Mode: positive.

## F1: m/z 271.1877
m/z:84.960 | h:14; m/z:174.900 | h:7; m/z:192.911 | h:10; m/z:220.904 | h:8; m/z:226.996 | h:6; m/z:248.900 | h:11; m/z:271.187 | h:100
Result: Likely inorganic or metal-containing ion. Observed at 277 s.

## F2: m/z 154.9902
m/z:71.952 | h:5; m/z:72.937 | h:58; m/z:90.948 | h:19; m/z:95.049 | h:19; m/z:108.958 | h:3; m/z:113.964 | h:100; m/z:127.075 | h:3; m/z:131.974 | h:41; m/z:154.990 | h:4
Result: Likely inorganic or metal-containing ion. Observed at 280 s.

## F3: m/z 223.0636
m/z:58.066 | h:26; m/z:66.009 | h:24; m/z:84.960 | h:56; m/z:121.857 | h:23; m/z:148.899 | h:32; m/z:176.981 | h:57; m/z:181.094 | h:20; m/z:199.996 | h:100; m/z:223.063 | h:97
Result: Likely inorganic or metal-containing ion. This scan alone may not settle the call. Observed at 281 s.

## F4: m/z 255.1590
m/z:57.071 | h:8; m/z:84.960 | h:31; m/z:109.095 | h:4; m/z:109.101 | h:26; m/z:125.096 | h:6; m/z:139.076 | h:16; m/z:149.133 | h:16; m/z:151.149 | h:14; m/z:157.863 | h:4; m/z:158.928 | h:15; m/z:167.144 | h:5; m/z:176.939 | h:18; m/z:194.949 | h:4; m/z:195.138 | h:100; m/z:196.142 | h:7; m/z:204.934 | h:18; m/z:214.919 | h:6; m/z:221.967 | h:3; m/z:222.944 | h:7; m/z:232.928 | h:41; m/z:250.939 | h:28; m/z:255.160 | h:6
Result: C14H23O4+; most likely C14H22O4 as [M+H]+. No structure assigned. Observed at 285 s.
Peaks: 57.071: C4H9+; 109.101: C8H13+; 125.096: C8H13O+; 139.076: C8H11O2+; 149.133: C11H17+; 151.149: C11H19+; 167.144: C11H19O+; 195.138: C12H19O2+; 255.160: C14H23O4+ (precursor)

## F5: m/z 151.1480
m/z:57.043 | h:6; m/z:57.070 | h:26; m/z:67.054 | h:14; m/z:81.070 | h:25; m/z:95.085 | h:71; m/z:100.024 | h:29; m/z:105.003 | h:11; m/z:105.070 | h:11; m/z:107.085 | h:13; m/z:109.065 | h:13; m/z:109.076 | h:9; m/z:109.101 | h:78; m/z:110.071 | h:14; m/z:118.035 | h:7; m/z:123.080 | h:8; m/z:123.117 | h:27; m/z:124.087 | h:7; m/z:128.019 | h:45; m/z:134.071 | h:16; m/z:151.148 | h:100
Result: Ion formula C11H19+; adduct and structure open. This scan alone may not settle the call. Observed at 287 s.
Peaks: 57.070: C4H9+; 67.054: C5H7+; 81.070: C6H9+; 95.085: C7H11+; 107.085: C8H11+; 109.101: C8H13+; 123.117: C9H15+; 151.148: C11H19+ (precursor)

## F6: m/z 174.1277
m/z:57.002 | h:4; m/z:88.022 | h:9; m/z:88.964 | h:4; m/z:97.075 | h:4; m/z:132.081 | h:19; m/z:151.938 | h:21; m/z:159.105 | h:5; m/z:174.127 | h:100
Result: Ion formula C12H16N+; adduct and structure open. Observed at 291 s.

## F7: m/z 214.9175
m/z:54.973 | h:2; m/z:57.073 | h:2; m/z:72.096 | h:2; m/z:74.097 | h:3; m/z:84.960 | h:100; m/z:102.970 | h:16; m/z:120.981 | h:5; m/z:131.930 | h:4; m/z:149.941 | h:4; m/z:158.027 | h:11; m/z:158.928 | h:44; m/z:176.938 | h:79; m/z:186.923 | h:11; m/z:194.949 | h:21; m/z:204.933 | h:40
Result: Likely inorganic or metal-containing ion. Observed at 293 s.

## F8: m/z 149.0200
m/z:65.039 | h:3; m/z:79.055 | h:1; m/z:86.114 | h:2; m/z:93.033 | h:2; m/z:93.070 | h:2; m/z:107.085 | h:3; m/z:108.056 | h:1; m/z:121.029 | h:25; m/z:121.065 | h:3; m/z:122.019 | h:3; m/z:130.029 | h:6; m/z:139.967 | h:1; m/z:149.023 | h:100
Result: Fragments with one fitting formula: 65.039 C5H5+. Observed at 295 s.

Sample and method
Mass spectrometer: Q Exactive
Sample: run type: blank
Project: SEED - Saliva Dataset
